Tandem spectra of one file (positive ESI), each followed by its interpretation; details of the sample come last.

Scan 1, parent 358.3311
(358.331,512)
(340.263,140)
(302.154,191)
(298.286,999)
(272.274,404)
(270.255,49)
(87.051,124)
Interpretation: The ion is C21H44NO3+. This scan alone may not settle the call. Retention time: 24.7 min.

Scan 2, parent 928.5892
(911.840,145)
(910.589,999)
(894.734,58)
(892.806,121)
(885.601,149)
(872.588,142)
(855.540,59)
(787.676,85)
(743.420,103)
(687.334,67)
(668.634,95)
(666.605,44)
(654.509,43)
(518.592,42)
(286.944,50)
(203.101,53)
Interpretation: Tentative composition C49H87NO13P+. This scan alone may not settle the call. Retention time: 24.7 min.

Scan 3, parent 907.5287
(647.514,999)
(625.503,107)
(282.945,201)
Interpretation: Probably PI 40:8, C49H79O13P, as [M+H]+. This scan alone may not settle the call. Retention time: 24.8 min.
Assigned peaks: 625.503: C37H69O7+ | 647.514: C40H72O4P+

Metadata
Source: Homo sapiens
Instrument: LTQ Orbitrap Velos
Preparation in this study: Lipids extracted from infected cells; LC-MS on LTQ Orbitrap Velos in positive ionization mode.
Treatment: mock infection
Method: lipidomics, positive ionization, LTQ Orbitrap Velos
Time: 72 h post-infection
Strain: 2B4
Material: cells
Dose: MOI 5
Dataset: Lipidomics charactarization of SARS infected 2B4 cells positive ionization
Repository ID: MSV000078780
